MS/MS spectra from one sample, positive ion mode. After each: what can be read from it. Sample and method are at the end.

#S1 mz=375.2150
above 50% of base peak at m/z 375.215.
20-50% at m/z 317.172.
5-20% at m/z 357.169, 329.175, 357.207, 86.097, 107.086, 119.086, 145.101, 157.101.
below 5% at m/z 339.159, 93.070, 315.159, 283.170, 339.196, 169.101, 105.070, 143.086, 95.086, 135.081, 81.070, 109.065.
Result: Small ions: 169.101 C13H13+, 143.086 C11H11+, 135.081 C9H11O+, 119.086 C9H11+, 109.065 C7H9O+, 107.086 C8H11+, 105.070 C8H9+, 95.086 C7H11+, 93.070 C7H9+, 86.097 C5H12N+, 81.070 C6H9+. RT 463 s.

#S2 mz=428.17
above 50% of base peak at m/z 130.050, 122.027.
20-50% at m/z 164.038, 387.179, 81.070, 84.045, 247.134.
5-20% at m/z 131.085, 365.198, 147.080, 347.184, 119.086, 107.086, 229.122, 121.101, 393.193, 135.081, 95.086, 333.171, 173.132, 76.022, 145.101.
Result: Small ions: 173.132 C13H17+, 135.081 C9H11O+, 131.085 C10H11+, 130.050 C5H8NO3+, 121.101 C9H13+, 119.086 C9H11+, 107.086 C8H11+, 95.086 C7H11+, 84.045 C4H6NO+, 81.070 C6H9+. RT 460 s.

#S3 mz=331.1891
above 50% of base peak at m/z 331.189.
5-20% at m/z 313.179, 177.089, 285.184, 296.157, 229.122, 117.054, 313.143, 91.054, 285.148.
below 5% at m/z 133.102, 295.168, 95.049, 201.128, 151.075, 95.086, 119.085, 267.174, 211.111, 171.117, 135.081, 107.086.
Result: Small ions: 171.117 C13H15+, 135.081 C9H11O+, 119.085 C9H11+, 117.054 C5H9O3+, 107.086 C8H11+, 95.086 C7H11+, 95.049 C6H7O+, 91.054 C7H7+. RT 456 s.

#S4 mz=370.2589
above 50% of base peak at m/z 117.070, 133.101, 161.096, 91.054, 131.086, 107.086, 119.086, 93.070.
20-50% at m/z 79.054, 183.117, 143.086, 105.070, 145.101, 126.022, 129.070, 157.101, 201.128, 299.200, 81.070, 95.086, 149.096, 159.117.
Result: Small ions: 159.117 C12H15+, 149.096 C10H13O+, 143.086 C11H11+, 131.086 C10H11+, 129.070 C10H9+, 119.086 C9H11+, 117.070 C9H9+, 107.086 C8H11+, 105.070 C8H9+, 95.086 C7H11+, 93.070 C7H9+, 91.054 C7H7+, 81.070 C6H9+, 79.054 C6H7+. RT 459 s.

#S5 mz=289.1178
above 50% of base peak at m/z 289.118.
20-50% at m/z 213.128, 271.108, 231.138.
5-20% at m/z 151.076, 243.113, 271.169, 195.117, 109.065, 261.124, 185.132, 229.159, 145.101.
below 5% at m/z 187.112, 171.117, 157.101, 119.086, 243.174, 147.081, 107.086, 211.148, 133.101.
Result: Small ions: 171.117 C13H15+, 119.086 C9H11+, 109.065 C7H9O+, 107.086 C8H11+. RT 456 s.

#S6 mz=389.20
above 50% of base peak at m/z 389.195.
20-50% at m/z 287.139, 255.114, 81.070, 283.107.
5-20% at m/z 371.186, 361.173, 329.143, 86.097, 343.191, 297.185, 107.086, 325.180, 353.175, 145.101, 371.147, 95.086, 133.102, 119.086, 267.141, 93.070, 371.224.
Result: Small ions: 119.086 C9H11+, 107.086 C8H11+, 95.086 C7H11+, 93.070 C7H9+, 86.097 C5H12N+, 81.070 C6H9+. RT 458 s.

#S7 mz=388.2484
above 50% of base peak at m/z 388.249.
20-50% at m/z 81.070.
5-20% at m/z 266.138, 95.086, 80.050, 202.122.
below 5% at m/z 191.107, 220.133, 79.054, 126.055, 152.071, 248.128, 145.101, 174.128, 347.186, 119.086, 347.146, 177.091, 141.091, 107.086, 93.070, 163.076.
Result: Small ions: 174.128 C12H16N+, 152.071 C8H10NO2+, 141.091 C8H13O2+, 126.055 C6H8NO2+, 119.086 C9H11+, 107.086 C8H11+, 95.086 C7H11+, 93.070 C7H9+, 81.070 C6H9+, 80.050 C5H6N+, 79.054 C6H7+. RT 459 s.

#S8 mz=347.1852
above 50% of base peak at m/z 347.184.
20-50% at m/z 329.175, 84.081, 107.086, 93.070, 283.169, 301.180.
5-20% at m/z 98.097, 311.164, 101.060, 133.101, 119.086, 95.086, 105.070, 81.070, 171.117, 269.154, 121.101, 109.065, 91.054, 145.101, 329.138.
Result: Small ions: 171.117 C13H15+, 121.101 C9H13+, 119.086 C9H11+, 109.065 C7H9O+, 107.086 C8H11+, 105.070 C8H9+, 101.060 C5H9O2+, 98.097 C6H12N+, 95.086 C7H11+, 93.070 C7H9+, 91.054 C7H7+, 84.081 C5H10N+, 81.070 C6H9+. RT 459 s.

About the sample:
Source given for the study: environmental samples
Acquired on: Q Exactive
Preparation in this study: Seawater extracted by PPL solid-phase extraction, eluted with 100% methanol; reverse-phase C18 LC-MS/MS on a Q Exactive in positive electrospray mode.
Latitude and longitude as deposited: 34.85 N, 121.45 W
Method: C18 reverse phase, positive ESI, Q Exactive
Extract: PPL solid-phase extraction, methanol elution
Material: seawater dissolved organic matter
Study: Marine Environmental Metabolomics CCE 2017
